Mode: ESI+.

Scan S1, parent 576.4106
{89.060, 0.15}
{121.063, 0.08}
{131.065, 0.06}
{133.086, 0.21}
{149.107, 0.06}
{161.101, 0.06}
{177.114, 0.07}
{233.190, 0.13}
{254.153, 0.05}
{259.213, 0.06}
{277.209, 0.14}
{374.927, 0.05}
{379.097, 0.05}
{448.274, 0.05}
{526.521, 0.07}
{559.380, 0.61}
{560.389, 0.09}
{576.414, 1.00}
Precursor loses NH3 to 559.380. Tentative composition C30H58NO9+. Retention 5.9 min.
Structure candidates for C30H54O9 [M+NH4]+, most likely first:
  CCCCCCCCc1ccc(OCCOCCOCCOCCOCCOCCOCCOCCO)cc1 20%
  something else 80%

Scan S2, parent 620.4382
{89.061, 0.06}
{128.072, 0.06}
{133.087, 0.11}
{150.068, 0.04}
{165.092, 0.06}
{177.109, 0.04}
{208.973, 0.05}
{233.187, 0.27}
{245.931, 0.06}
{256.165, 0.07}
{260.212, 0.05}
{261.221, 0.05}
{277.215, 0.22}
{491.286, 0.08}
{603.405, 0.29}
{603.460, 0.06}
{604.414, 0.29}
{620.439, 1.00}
Tentative composition C32H62NO10+. Retention 5.9 min.
Structure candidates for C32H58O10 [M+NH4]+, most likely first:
  CCCCCCCCc1ccc(OCCOCCOCCOCCOCCOCCOCCOCCOCCO)cc1 38%
  CC(C)CCCCCc1ccc(OCCOCCOCCOCCOCCOCCOCCOCCOCCO)cc1 4%
  something else 58%

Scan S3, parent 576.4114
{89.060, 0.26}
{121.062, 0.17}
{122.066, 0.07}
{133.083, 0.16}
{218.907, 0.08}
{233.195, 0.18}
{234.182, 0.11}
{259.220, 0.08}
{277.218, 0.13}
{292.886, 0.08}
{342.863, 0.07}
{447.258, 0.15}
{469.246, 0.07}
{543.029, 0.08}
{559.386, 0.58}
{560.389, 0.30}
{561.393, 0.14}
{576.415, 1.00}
Precursor loses NH3 to 559.386. Low-mass fragments fit 89.060 C4H9O2+. Often a marker: 89.060 (polyethylene glycol unit); isomers are possible. Retention 5.9 min.

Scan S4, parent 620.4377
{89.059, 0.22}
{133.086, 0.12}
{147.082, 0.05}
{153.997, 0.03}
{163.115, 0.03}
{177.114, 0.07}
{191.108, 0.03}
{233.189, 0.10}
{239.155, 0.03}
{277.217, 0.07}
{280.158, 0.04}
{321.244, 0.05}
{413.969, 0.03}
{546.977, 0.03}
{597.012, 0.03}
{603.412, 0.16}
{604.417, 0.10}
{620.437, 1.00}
Precursor loses NH3 to 603.412. Tentative composition C32H62NO10+. Retention 5.9 min.

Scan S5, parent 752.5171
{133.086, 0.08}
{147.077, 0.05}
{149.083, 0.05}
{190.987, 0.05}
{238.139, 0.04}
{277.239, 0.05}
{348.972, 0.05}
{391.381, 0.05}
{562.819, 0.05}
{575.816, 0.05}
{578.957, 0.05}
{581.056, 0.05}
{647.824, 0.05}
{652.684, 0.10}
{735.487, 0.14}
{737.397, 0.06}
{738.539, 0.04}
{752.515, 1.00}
Precursor loses NH3 to 735.487. Retention 5.9 min.

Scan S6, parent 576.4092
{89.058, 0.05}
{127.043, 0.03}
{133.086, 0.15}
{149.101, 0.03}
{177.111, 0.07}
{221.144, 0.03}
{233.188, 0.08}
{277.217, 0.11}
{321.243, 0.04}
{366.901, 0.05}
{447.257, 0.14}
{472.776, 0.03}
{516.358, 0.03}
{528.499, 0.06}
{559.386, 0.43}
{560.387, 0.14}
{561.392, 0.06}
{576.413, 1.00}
[M+NH4]+ of C30H54O9, probably Anapoe-X-114, CC(C)(C)CC(C)(C)c1ccc(OCCOCCOCCOCCOCCOCCOCCOCCO)cc1. Likely class: Benzene and substituted derivatives. Retention 6.0 min.
Structure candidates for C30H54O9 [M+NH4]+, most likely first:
  Anapoe-X-114, CC(C)(C)CC(C)(C)c1ccc(OCCOCCOCCOCCOCCOCCOCCOCCO)cc1 70%
  CCCCCCCCc1ccc(OCCOCCOCCOCCOCCOCCOCCOCCO)cc1 4%
  something else 26%

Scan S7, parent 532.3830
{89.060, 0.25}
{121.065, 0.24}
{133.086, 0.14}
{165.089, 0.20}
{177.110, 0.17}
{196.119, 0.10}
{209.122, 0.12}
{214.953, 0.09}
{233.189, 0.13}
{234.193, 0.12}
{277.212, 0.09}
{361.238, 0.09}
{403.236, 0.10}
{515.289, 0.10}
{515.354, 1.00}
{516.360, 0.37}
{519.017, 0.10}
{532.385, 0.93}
Precursor loses NH3 to 515.354. Low-mass fragments fit 89.060 C4H9O2+. Often a marker: 89.060 (polyethylene glycol unit); isomers are possible. Retention 6.0 min.

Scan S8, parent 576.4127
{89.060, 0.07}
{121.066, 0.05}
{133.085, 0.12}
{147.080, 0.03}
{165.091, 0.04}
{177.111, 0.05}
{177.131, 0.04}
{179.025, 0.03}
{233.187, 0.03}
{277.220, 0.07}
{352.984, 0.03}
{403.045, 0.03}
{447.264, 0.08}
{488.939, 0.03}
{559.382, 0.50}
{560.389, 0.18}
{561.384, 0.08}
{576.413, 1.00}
Precursor loses NH3 to 559.382. [M+NH4]+ of C30H54O9, probably Anapoe-X-114, CC(C)(C)CC(C)(C)c1ccc(OCCOCCOCCOCCOCCOCCOCCOCCO)cc1. Likely class: Benzene and substituted derivatives. Retention 6.0 min.
Structure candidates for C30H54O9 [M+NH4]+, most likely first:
  Anapoe-X-114, CC(C)(C)CC(C)(C)c1ccc(OCCOCCOCCOCCOCCOCCOCCOCCO)cc1 71%
  CCCCCCCCc1ccc(OCCOCCOCCOCCOCCOCCOCCOCCO)cc1 4%
  something else 25%

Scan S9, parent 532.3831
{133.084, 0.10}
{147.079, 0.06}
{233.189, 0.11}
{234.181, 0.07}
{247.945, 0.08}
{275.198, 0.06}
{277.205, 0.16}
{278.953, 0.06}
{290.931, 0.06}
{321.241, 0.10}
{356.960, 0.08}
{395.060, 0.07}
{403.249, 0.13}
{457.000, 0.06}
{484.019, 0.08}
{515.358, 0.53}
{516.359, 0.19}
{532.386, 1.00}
Precursor loses NH3 to 515.358. Retention 6.0 min.

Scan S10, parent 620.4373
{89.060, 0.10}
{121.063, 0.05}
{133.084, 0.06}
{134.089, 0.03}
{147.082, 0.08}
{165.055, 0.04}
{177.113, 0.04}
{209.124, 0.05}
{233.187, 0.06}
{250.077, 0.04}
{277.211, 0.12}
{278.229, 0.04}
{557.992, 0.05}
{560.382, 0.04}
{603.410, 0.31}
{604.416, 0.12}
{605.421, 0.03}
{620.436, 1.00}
Precursor loses NH3 to 603.410. Tentative composition C32H62NO10+. Retention 6.0 min.
Structure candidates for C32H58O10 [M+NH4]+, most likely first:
  CCCCCCCCc1ccc(OCCOCCOCCOCCOCCOCCOCCOCCOCCO)cc1 38%
  something else 62%

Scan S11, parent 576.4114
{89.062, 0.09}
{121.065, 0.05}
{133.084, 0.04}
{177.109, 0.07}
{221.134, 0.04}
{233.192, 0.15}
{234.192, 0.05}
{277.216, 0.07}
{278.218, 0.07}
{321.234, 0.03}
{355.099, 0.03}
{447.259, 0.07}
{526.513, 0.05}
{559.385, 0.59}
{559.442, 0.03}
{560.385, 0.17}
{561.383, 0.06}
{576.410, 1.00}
Precursor loses NH3 to 559.385. Tentatively Anapoe-X-114, CC(C)(C)CC(C)(C)c1ccc(OCCOCCOCCOCCOCCOCCOCCOCCO)cc1 (C30H54O9, [M+NH4]+). A better scan would help confirm this. Retention 6.0 min.
Structure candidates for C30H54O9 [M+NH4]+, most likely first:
  Anapoe-X-114, CC(C)(C)CC(C)(C)c1ccc(OCCOCCOCCOCCOCCOCCOCCOCCO)cc1 53%
  CCCCCCCCc1ccc(OCCOCCOCCOCCOCCOCCOCCOCCO)cc1 4%
  something else 43%

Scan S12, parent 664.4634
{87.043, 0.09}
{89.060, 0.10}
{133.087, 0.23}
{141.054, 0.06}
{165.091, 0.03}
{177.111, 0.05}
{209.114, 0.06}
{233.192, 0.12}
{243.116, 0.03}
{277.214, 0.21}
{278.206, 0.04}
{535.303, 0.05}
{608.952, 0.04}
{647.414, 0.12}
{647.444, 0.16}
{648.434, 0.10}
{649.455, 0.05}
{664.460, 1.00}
Low-mass fragments fit 89.060 C4H9O2+, 87.043 C4H7O2+. Often a marker: 89.060 (polyethylene glycol unit); isomers are possible. Retention 6.0 min.

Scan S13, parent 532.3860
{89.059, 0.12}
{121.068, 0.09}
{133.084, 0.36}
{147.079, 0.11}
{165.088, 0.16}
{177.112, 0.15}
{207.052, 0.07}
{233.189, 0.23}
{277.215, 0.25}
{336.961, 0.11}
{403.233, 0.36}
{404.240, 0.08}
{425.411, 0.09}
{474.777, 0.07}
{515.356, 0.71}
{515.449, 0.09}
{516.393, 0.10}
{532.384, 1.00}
Precursor loses NH3 to 515.356. Low-mass fragments fit 89.059 C4H9O2+. Often a marker: 89.059 (polyethylene glycol unit); isomers are possible. Retention 6.0 min.

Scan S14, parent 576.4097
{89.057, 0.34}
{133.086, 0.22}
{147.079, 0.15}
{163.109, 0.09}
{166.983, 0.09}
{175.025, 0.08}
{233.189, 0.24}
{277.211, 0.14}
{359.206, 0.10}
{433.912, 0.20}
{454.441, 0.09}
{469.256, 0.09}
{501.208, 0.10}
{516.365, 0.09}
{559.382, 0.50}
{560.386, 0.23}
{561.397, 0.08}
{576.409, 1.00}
Precursor loses NH3 to 559.382. Tentative composition C30H58NO9+. Retention 6.1 min.

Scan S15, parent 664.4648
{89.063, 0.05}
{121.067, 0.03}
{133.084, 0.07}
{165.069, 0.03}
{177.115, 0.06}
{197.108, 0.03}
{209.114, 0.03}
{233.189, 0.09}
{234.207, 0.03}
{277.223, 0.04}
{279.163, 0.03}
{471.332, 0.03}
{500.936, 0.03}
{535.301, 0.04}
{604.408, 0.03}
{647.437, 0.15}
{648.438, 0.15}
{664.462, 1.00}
Precursor loses NH3 to 647.437. Retention 6.1 min.

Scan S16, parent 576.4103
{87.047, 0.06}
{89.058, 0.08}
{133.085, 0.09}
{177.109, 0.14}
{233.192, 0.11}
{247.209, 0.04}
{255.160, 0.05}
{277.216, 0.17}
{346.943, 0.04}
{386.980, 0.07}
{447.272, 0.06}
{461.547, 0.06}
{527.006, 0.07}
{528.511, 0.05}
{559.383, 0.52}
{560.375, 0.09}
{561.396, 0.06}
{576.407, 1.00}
Precursor loses NH3 to 559.383. [M+NH4]+ of C30H54O9, probably Anapoe-X-114, CC(C)(C)CC(C)(C)c1ccc(OCCOCCOCCOCCOCCOCCOCCOCCO)cc1. Likely class: Benzene and substituted derivatives. A better scan would help confirm this. Retention 6.1 min.
Structure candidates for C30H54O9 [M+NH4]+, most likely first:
  Anapoe-X-114, CC(C)(C)CC(C)(C)c1ccc(OCCOCCOCCOCCOCCOCCOCCOCCO)cc1 70%
  CCCCCCCCc1ccc(OCCOCCOCCOCCOCCOCCOCCOCCO)cc1 3%
  something else 27%

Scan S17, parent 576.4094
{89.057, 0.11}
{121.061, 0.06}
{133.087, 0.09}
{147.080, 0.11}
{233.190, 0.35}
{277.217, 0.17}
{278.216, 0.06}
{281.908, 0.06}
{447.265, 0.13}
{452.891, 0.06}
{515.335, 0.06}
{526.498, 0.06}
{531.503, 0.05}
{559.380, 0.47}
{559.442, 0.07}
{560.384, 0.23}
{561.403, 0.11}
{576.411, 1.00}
Precursor loses NH3 to 559.380. [M+NH4]+ of C30H54O9, probably Anapoe-X-114, CC(C)(C)CC(C)(C)c1ccc(OCCOCCOCCOCCOCCOCCOCCOCCO)cc1. Likely class: Benzene and substituted derivatives. A better scan would help confirm this. Retention 6.1 min.
Structure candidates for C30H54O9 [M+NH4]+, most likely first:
  Anapoe-X-114, CC(C)(C)CC(C)(C)c1ccc(OCCOCCOCCOCCOCCOCCOCCOCCO)cc1 70%
  CCCCCCCCc1ccc(OCCOCCOCCOCCOCCOCCOCCOCCO)cc1 3%
  something else 27%

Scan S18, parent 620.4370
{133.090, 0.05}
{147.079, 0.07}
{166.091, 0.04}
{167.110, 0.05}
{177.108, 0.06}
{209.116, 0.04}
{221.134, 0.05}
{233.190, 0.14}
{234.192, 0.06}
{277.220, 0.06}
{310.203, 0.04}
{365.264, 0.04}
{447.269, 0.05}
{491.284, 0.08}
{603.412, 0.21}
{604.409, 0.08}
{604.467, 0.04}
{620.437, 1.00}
Precursor loses NH3 to 603.412. Tentative composition C32H62NO10+. A better scan would help confirm this. Retention 6.1 min.

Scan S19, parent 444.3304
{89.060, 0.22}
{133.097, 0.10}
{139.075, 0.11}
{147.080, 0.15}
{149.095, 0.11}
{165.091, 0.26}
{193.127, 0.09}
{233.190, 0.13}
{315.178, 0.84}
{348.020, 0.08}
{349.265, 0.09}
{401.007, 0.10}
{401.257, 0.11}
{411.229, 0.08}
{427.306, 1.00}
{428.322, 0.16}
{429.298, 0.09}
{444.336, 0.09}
Precursor loses NH3 to 427.306. Low-mass fragments fit 89.060 C4H9O2+. Often a marker: 89.060 (polyethylene glycol unit); isomers are possible. Candidate ion formulas, none certain: C24H46NO6+ (57% of fragment height). Top candidate: [M+NH4]+ of C24H42O6. Retention 6.2 min.

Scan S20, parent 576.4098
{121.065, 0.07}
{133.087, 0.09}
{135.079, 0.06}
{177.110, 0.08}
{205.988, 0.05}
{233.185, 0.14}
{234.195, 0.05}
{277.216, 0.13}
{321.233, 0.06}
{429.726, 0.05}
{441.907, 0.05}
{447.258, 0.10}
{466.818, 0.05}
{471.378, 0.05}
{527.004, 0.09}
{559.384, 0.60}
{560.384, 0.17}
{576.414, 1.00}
Precursor loses NH3 to 559.384. Tentatively Anapoe-X-114, CC(C)(C)CC(C)(C)c1ccc(OCCOCCOCCOCCOCCOCCOCCOCCO)cc1 (C30H54O9, [M+NH4]+). A better scan would help confirm this. Retention 6.2 min.
Structure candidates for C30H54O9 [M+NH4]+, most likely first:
  Anapoe-X-114, CC(C)(C)CC(C)(C)c1ccc(OCCOCCOCCOCCOCCOCCOCCOCCO)cc1 53%
  CCCCCCCCc1ccc(OCCOCCOCCOCCOCCOCCOCCOCCO)cc1 4%
  something else 43%

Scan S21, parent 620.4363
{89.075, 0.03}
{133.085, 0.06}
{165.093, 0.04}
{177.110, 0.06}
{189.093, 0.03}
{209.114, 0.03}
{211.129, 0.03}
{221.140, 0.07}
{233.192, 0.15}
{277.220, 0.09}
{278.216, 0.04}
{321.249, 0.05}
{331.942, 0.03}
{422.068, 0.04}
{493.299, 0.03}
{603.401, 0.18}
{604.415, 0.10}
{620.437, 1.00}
Tentative composition C32H62NO10+. Retention 6.2 min.

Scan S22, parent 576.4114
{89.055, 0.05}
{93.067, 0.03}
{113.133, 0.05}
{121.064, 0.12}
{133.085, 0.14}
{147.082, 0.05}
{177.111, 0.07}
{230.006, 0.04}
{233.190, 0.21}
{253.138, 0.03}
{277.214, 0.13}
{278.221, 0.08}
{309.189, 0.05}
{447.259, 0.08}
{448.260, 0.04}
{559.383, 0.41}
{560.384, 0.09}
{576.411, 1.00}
Precursor loses NH3 to 559.383. Tentatively Anapoe-X-114, CC(C)(C)CC(C)(C)c1ccc(OCCOCCOCCOCCOCCOCCOCCOCCO)cc1 (C30H54O9, [M+NH4]+). Retention 6.2 min.
Structure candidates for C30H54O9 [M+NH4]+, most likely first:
  Anapoe-X-114, CC(C)(C)CC(C)(C)c1ccc(OCCOCCOCCOCCOCCOCCOCCOCCO)cc1 53%
  CCCCCCCCc1ccc(OCCOCCOCCOCCOCCOCCOCCOCCO)cc1 4%
  something else 43%

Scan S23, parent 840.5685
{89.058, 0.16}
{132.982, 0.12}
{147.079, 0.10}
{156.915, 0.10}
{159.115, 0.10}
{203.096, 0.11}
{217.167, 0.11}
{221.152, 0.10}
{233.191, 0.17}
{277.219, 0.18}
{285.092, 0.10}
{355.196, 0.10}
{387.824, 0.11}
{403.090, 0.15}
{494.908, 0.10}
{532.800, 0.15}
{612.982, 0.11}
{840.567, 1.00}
Tentative composition C42H82NO15+. This spectrum alone may not be enough to confirm it. Retention 6.2 min.

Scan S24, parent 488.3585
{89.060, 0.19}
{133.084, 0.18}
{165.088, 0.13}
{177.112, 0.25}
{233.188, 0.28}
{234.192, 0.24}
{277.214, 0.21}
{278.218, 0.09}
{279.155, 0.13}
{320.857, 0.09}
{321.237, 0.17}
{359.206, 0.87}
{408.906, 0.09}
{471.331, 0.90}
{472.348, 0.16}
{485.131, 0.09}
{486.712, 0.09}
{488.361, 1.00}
Precursor loses NH3 to 471.331. Low-mass fragments fit 89.060 C4H9O2+. Often a marker: 89.060 (polyethylene glycol unit); isomers are possible. Retention 6.2 min.

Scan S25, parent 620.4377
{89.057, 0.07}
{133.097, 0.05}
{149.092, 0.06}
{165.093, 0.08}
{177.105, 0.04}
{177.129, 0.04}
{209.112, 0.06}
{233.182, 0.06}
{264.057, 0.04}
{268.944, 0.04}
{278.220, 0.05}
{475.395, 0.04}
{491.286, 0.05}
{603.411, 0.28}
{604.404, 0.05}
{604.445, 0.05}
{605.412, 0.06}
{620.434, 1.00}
Precursor loses NH3 to 603.411. Ion formula C32H62NO10+; adduct and structure open. A better scan would help confirm this. Retention 6.2 min.

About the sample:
Mass spectrometer: maXis 4G
Run type: blank
Dataset: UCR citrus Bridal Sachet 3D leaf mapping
